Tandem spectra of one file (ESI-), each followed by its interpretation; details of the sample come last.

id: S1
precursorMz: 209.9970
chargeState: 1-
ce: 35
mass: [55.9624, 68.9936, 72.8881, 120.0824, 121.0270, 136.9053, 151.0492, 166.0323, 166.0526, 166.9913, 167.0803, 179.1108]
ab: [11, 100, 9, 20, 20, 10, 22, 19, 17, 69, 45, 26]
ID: Precursor loses HNCO to 166.9913. No formula scored well. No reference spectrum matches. It comes off at 4.2 min.

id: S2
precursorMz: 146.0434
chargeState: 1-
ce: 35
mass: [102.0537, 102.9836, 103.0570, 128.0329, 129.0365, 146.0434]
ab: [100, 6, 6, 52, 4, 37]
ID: Precursor loses H2O to 128.0329, CO2 to 102.0537. No formula scored well. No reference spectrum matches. It comes off at 4.3 min.

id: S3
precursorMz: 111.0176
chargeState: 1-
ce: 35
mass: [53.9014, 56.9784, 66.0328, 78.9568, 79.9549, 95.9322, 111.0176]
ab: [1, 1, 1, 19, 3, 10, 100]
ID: Likely inorganic or metal-containing ion. (p = 0.80). It comes off at 4.3 min.

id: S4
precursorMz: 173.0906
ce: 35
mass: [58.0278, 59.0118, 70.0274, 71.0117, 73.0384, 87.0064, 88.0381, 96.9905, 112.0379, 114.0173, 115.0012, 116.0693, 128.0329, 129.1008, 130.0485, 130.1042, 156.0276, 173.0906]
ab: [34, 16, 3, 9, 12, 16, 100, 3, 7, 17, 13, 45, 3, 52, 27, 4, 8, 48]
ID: Precursor loses CO2 to 129.1008, C3H9N to 114.0173. No formula scored well. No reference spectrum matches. It comes off at 4.4 min.

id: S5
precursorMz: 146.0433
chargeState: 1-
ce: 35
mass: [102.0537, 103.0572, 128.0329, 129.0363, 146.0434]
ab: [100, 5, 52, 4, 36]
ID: Precursor loses H2O to 128.0329, CO2 to 102.0537. No formula scored well. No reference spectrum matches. It comes off at 4.4 min.

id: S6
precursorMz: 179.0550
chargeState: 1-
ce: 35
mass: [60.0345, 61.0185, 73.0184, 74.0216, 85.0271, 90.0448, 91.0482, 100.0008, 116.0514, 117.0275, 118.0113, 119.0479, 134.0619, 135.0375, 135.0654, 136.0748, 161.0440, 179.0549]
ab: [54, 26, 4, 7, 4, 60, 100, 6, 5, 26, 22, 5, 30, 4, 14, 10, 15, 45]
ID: Precursor loses H2O to 161.0440. Fragments with one fitting formula: 116.0514 C8H6N-. No formula scored well. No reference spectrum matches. It comes off at 4.5 min.

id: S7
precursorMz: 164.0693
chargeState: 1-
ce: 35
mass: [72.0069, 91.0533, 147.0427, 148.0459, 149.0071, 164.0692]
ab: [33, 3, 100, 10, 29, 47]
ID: Precursor loses NH3 to 147.0427. Formula candidates: C7H9F3N- (score 0.82, explains 59%). Top candidate: [M-H]- of C7H10F3N. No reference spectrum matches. It comes off at 4.5 min.

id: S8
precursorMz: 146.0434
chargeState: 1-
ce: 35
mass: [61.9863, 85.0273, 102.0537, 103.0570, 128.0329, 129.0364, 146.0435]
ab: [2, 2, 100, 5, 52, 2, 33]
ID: Precursor loses H2O to 128.0329, CO2 to 102.0537. No formula scored well. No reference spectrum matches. It comes off at 4.6 min.

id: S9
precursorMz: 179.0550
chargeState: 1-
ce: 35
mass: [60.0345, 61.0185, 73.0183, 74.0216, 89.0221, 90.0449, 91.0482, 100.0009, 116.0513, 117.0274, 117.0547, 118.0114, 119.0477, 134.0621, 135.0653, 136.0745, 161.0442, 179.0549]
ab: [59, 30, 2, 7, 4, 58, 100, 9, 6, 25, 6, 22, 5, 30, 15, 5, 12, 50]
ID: Precursor loses H2O to 161.0442. No formula scored well. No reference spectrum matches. It comes off at 4.7 min.

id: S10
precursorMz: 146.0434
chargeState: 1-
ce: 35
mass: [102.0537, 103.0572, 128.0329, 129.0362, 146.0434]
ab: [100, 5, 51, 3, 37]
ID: Precursor loses H2O to 128.0329, CO2 to 102.0537. No formula scored well. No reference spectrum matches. It comes off at 4.7 min.

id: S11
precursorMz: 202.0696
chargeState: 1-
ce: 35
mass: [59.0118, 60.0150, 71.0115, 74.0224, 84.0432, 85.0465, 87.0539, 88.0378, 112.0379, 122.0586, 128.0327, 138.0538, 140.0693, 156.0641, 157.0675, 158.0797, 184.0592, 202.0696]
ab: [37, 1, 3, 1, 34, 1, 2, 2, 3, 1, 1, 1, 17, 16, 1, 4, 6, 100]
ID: Precursor loses H2O to 184.0592, CO2 to 158.0797, CH2O2 to 156.0641. No formula scored well. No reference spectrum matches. It comes off at 4.7 min.

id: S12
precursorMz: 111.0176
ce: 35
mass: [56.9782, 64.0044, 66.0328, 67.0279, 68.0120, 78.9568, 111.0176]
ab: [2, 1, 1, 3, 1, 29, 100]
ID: Likely inorganic or metal-containing ion. (p = 0.80). It comes off at 4.8 min.

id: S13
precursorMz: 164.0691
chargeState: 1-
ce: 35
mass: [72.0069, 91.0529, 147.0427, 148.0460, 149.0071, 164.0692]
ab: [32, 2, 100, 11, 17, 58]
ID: Precursor loses NH3 to 147.0427. Formula candidates: C7H9F3N- (score 0.90, explains 64%). Top candidate: [M-H]- of C7H10F3N. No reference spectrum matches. It comes off at 4.8 min.

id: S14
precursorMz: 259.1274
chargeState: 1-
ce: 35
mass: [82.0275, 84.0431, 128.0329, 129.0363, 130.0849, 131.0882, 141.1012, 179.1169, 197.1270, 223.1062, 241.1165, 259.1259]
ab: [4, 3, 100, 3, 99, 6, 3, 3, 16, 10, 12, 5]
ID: Precursor loses 2 H2O to 223.1062, C5H7NO3 to 130.0849. No formula scored well. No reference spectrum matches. It comes off at 4.8 min.

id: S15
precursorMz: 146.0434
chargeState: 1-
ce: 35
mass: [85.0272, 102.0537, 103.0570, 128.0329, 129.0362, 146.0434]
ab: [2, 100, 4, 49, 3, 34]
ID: Precursor loses H2O to 128.0329, CO2 to 102.0537. No formula scored well. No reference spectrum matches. It comes off at 4.9 min.

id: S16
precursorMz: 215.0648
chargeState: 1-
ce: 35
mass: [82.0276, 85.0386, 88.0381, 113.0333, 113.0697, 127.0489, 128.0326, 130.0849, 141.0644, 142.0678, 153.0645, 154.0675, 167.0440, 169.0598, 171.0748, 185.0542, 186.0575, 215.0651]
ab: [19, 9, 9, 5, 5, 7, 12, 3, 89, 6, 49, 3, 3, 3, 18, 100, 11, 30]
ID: Precursor loses CH2O to 185.0542, CO2 to 171.0748, C2H2O3 to 141.0644. No formula scored well. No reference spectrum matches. It comes off at 4.9 min.

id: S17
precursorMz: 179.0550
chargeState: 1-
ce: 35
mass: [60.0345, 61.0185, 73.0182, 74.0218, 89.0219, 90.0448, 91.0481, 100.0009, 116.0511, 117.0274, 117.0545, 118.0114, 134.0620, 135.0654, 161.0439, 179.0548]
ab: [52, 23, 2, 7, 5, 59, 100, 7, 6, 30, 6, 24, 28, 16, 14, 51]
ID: Precursor loses H2O to 161.0439, CO2 to 135.0654. No formula scored well. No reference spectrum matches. It comes off at 5.0 min.

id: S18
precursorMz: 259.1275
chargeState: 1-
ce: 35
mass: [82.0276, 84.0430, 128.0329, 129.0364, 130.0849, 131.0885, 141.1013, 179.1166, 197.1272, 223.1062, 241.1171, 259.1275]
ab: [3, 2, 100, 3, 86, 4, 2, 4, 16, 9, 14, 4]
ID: Precursor loses H2O to 241.1171, C5H7NO3 to 130.0849. No formula scored well. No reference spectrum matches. It comes off at 5.0 min.

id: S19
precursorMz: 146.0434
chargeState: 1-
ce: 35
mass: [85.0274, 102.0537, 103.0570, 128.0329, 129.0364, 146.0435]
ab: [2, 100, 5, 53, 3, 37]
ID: Precursor loses H2O to 128.0329, CO2 to 102.0537. No formula scored well. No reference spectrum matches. It comes off at 5.0 min.

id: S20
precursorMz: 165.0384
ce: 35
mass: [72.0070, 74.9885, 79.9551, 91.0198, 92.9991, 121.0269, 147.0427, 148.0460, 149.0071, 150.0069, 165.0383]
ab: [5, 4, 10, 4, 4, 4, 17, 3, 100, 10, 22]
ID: Formula candidates: C9H9OS- (score 0.20, explains 37%). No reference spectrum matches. It comes off at 5.1 min.

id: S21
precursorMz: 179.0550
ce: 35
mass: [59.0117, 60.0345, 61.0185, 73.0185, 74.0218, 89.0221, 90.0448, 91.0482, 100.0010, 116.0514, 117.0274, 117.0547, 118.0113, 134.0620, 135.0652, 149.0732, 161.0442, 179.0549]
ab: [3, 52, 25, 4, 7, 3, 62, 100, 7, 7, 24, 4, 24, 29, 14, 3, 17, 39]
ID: Precursor loses H2O to 161.0442. Fragments with one fitting formula: 116.0514 C8H6N-. No formula scored well. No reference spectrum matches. It comes off at 5.1 min.

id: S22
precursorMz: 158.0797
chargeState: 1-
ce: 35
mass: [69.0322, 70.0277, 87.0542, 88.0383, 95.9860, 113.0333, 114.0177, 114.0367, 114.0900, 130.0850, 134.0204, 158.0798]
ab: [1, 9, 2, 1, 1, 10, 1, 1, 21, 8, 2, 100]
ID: Precursor loses CO to 130.0850, CO2 to 114.0900. No formula scored well. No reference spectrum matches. It comes off at 5.1 min.

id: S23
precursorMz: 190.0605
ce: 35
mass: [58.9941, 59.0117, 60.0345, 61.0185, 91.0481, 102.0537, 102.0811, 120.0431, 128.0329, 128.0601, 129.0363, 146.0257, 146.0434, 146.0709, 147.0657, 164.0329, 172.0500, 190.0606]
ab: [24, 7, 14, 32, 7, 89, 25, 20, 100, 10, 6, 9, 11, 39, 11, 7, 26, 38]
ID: Precursor loses H2O to 172.0500, CO2 to 146.0709, C5H7NO3 to 61.0185. No formula scored well. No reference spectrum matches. It comes off at 5.2 min.

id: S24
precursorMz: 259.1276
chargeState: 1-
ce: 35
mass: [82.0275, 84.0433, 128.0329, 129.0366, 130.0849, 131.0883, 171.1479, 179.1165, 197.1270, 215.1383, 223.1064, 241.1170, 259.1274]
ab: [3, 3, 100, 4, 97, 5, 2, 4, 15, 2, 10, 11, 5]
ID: Precursor loses H2O to 241.1170, C5H7NO3 to 130.0849. No formula scored well. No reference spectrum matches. It comes off at 5.2 min.

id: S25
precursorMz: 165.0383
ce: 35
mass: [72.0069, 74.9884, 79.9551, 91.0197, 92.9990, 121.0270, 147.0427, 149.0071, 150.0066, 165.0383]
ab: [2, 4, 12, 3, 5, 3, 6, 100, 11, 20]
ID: Formula candidates: C9H9OS- (score 0.27, explains 40%). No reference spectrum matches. It comes off at 5.2 min.

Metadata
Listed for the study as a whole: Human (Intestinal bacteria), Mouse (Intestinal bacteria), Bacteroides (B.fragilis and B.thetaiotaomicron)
Instrument: Thermo Q-Exactive HF
Material: microbial cells
Method: HILIC-HRMS
Time: 24 h
Treatment: 13C-labelled inulin tracer
Project: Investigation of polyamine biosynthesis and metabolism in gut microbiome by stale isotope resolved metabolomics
